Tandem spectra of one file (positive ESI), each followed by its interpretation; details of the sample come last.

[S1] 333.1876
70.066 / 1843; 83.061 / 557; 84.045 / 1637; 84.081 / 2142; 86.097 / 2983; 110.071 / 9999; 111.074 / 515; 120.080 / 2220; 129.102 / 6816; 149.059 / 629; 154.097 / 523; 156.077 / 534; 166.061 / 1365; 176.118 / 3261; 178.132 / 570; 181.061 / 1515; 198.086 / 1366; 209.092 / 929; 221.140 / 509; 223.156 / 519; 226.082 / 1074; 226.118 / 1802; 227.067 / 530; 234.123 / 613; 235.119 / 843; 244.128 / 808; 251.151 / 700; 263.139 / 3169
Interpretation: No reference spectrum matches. No formula scored well. Small ions: 156.077 C6H10N3O2+, 129.102 C6H13N2O+, 120.080 C8H10N+, 110.071 C5H8N3+, 86.097 C5H12N+, 84.081 C5H10N+, 84.045 C4H6NO+, 83.061 C4H7N2+, 70.066 C4H8N+. Often a marker: 120.080 (phenylalanine immonium), 110.071 (histidine immonium), 86.097 (leucine or isoleucine immonium); isomers are possible. It comes off at 209 s.

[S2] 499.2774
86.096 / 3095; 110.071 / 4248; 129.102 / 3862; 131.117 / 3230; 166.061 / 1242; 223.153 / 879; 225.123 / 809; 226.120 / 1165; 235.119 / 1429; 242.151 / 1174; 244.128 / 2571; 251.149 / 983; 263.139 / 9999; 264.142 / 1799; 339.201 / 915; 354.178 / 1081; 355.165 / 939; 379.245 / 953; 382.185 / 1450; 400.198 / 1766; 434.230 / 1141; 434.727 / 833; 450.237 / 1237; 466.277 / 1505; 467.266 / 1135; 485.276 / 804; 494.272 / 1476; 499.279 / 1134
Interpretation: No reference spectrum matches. No formula scored well. Small ions: 129.102 C6H13N2O+, 110.071 C5H8N3+, 86.096 C5H12N+. Often a marker: 110.071 (histidine immonium), 86.096 (leucine or isoleucine immonium); isomers are possible. It comes off at 210 s.

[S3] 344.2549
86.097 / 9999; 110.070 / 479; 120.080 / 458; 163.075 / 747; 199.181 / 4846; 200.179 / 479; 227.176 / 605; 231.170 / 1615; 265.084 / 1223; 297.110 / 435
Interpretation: [M+H]+ of C17H33N3O4; a weak lead is Leu-Ile-Val, CCC(C)C(NC(=O)C(N)CC(C)C)C(=O)NC(C(=O)O)C(C)C or something close to it. (p = 0.52). It comes off at 210 s.
Peak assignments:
86.097: C5H12N+
120.080: C8H10N+
163.075: C10H11O2+
199.181: C11H23N2O+
227.176: C12H23N2O2+
231.170: C11H23N2O3+
Possible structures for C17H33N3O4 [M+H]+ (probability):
Ile-Ile-Val, CCC(C)C(N)C(=O)NC(C(=O)NC(C(=O)O)C(C)C)C(C)CC 0.18
Leu-Ile-Val, CCC(C)C(NC(=O)C(N)CC(C)C)C(=O)NC(C(=O)O)C(C)C 0.07
Ile-Leu-Val, CCC(C)C(N)C(=O)NC(CC(C)C)C(=O)NC(C(=O)O)C(C)C 0.07
Leu-Leu-Val, CC(C)CC(N)C(=O)NC(CC(C)C)C(=O)NC(C(=O)O)C(C)C 0.05
not listed 0.63

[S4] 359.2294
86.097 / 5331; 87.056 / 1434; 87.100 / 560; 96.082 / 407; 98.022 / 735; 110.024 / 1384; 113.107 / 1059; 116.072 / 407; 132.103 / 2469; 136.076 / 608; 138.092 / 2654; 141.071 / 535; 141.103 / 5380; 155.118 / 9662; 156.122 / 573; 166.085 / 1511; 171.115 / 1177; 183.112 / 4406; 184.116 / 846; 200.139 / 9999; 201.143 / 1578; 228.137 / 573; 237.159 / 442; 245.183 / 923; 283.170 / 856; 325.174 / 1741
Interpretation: C16H31N4O5+; most likely C16H30N4O5 as [M+H]+. No structure assigned. Likely class: Polypeptides. (p = 0.99). It comes off at 213 s.
Peak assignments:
86.097: C5H12N+
87.056: C3H7N2O+
110.024: C5H4NO2+
113.107: C6H13N2+
136.076: C8H10NO+
138.092: C8H12NO+
141.103: C7H13N2O+
155.118: C8H15N2O+
166.085: C9H12NO2+
183.112: C9H15N2O2+
200.139: C9H18N3O2+
Possible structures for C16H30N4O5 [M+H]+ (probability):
Asn-Leu-Leu, CC(C)CC(NC(=O)C(CC(C)C)NC(=O)C(N)CC(N)=O)C(=O)O 0.30
not listed 0.70

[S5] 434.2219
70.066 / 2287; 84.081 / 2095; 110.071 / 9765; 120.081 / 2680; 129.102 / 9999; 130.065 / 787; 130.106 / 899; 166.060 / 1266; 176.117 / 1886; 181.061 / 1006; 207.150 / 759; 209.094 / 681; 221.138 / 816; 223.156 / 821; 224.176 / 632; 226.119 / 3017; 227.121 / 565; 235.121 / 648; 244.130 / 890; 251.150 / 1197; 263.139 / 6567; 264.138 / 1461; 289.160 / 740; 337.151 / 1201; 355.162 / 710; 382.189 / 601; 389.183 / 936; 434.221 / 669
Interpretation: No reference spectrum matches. No formula scored well. Small ions: 166.060 C7H8N3O2+, 130.065 C9H8N+, 129.102 C6H13N2O+, 120.081 C8H10N+, 110.071 C5H8N3+, 84.081 C5H10N+. Often a marker: 120.081 (phenylalanine immonium), 110.071 (histidine immonium), 84.081 (lysine or pipecolate immonium); isomers are possible. It comes off at 216 s.

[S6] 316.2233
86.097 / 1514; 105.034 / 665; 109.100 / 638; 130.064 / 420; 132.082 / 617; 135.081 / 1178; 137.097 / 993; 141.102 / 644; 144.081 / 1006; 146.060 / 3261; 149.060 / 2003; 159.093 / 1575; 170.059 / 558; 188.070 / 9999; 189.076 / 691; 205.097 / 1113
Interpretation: Best ion formula, uncertain: C15H30N3O4+. Much of the strong signal is not assigned to this ion. It comes off at 217 s.

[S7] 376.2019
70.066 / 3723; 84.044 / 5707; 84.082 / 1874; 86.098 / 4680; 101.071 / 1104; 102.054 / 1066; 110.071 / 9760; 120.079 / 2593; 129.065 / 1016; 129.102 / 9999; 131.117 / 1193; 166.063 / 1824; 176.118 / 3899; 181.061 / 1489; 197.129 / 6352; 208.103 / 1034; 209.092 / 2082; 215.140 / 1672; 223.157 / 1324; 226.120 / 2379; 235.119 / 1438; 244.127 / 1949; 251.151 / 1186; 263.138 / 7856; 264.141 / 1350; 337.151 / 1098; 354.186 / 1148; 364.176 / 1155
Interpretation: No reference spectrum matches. No formula scored well. Small ions: 129.102 C6H13N2O+, 110.071 C5H8N3+, 102.054 C4H8NO2+, 101.071 C4H9N2O+, 84.044 C4H6NO+, 70.066 C4H8N+. Often a marker: 110.071 (histidine immonium), 84.044 (glutamate or glutamine fragment), 70.066 (proline immonium); isomers are possible. It comes off at 219 s.

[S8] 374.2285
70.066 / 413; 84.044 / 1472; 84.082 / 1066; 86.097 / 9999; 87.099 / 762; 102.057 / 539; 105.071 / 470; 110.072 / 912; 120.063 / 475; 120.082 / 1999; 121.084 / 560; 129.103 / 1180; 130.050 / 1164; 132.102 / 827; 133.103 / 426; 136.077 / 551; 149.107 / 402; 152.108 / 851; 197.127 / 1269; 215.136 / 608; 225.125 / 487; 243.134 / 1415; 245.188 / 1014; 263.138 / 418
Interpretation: C17H32N3O6+; most likely C17H31N3O6 as [M+H]+. No structure assigned. Likely class: Carboxylic acids and derivatives. (p = 0.78). It comes off at 221 s.
Peak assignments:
70.066: C4H8N+
84.044: C4H6NO+
86.097: C5H12N+
105.071: C8H9+
110.072: C5H8N3+
120.082: C8H10N+
129.103: C6H13N2O+
130.050: C5H8NO3+
132.102: C6H14NO2+
149.107: C9H13N2+
243.134: C11H19N2O4+
245.188: C15H23N3+•
263.138: C14H19N2O3+
Possible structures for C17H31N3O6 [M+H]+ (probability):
Ile-Glu-Ile, CCC(C)C(N)C(=O)NC(CCC(=O)O)C(=O)NC(C(=O)O)C(C)CC 0.07
CC(C)CC(NC(=O)C(CC(C)C)NC(=O)CCC(N)C(=O)O)C(=O)O 0.06
CCCCC(NC(=O)C(CC(C)C)NC(=O)CCC(N)C(=O)O)C(=O)O 0.06
Leu-Glu-Ile, CCC(C)C(NC(=O)C(CCC(=O)O)NC(=O)C(N)CC(C)C)C(=O)O 0.04
not listed 0.77

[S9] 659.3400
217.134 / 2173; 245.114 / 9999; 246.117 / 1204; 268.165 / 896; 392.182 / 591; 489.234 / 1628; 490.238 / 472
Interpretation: Likely CC(NC(=O)C(N)C(C)C)C(=O)N1CCCC1C(=O)NC(Cc1ccccc1)C(=O)N1CCCC1C(=O)NC(CCC(=O)O)C(=O)O or a close isomer (C32H46N6O9, [M+H]+). Likely class: Carboxylic acids and derivatives. (p = 0.80). It comes off at 224 s.
Peak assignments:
217.134: C13H17N2O+
268.165: C13H22N3O3+
392.182: C19H26N3O6+
489.234: C24H33N4O7+
Possible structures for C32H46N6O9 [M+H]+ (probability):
CC(NC(=O)C(N)C(C)C)C(=O)N1CCCC1C(=O)NC(Cc1ccccc1)C(=O)N1CCCC1C(=O)NC(CCC(=O)O)C(=O)O 0.80
not listed 0.20

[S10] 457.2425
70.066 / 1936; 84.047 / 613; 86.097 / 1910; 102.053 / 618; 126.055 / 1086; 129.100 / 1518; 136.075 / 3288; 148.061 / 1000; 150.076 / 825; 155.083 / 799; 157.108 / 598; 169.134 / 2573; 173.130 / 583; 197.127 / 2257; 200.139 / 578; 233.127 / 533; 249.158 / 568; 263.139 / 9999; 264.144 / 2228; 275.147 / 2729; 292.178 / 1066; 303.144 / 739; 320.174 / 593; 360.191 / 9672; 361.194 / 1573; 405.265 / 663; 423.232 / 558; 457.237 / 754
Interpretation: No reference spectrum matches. No formula scored well. Small ions: 169.134 C9H17N2O+, 157.108 C6H13N4O+, 148.061 C5H10NO4+, 136.075 C8H10NO+, 126.055 C6H8NO2+, 86.097 C5H12N+, 70.066 C4H8N+. Often a marker: 136.075 (tyrosine immonium), 86.097 (leucine or isoleucine immonium), 70.066 (proline immonium); isomers are possible. It comes off at 225 s.

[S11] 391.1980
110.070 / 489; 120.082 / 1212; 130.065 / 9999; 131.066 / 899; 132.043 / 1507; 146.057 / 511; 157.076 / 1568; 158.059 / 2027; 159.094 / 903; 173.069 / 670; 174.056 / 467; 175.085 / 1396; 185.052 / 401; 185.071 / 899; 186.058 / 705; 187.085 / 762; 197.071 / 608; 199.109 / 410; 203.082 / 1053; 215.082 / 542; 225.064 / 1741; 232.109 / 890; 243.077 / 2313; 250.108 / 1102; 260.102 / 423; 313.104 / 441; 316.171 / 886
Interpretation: Best ion formula, uncertain: C19H27N4O5+. (p = 0.70). It comes off at 229 s.
Peak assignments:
130.065: C9H8N+
132.043: C6H4N4+•
157.076: C10H9N2+
158.059: C10H8NO+
174.056: C10H8NO2+
185.071: C11H9N2O+
197.071: C12H9N2O+
203.082: C11H11N2O2+
215.082: C12H11N2O2+
225.064: C10H11NO5+•
232.109: C12H14N3O2+
250.108: C13H16NO4+

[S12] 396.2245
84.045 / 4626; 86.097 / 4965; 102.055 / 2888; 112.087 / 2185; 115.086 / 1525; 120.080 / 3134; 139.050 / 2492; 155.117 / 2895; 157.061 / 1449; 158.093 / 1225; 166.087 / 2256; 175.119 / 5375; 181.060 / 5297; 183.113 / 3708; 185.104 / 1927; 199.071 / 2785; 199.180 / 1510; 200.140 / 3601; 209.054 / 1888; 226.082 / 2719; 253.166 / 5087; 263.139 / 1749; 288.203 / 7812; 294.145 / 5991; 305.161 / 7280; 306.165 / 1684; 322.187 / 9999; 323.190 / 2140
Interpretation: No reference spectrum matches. Tentative formulas, best first: C18H30N5O5+ (83% of fragment height). Neutral losses: C3H9NO2 to 305.161. Small ions: 158.093 C6H12N3O2+, 157.061 C6H9N2O3+, 139.050 C6H7N2O2+, 115.086 C5H11N2O+, 112.087 C5H10N3+, 102.055 C4H8NO2+, 86.097 C5H12N+. Often a marker: 86.097 (leucine or isoleucine immonium); isomers are possible. It comes off at 242 s.

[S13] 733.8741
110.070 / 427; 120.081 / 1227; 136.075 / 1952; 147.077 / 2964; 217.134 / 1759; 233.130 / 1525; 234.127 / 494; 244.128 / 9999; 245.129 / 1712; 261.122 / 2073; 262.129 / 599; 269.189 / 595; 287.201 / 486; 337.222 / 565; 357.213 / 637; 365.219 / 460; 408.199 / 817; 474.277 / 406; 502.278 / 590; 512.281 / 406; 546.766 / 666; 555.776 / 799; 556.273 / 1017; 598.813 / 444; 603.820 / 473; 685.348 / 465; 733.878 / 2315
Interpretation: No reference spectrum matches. No formula scored well. Small ions: 147.077 C5H11N2O3+, 120.081 C8H10N+. It comes off at 243 s.

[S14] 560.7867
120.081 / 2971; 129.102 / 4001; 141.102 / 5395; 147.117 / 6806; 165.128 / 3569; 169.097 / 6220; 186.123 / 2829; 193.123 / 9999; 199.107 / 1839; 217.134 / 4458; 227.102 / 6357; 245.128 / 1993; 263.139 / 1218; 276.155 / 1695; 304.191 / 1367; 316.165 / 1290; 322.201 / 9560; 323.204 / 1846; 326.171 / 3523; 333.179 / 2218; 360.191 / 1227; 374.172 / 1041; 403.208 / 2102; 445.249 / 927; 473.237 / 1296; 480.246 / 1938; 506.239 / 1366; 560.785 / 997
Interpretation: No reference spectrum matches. No formula scored well. Small ions: 169.097 C8H13N2O2+, 165.128 C11H17O+, 147.117 C11H15+, 129.102 C6H13N2O+, 120.081 C8H10N+. Often a marker: 120.081 (phenylalanine immonium); isomers are possible. It comes off at 244 s.

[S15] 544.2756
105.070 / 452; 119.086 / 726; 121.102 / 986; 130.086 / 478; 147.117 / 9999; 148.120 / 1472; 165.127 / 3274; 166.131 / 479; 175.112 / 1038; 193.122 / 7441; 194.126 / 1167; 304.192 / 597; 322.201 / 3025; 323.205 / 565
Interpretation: Best ion formula, uncertain: C26H42NO11+. (p = 0.59). It comes off at 245 s.
Peak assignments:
105.070: C8H9+
119.086: C9H11+
121.102: C9H13+
130.086: C6H12NO2+
147.117: C11H15+
165.127: C11H17O+
175.112: C12H15O+
193.122: C12H17O2+
322.201: C18H28NO4+

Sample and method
Source given for the study: food metagenome
Instrument: maXis
Sample metadata: method: C18 reverse phase UHPLC, ESI positive, Bruker maXis impact HD; material: Peas_cowpeas_field_peas_or_blackeye_peas_not_dried_cooked_NS_as_to_form_fat_not_added_in_cooking; extract: ethanol-water (19:1); food category: food_source_plant; setting: solid material, frozen
Dataset: GFOP - Food - Beverage - Data set 1
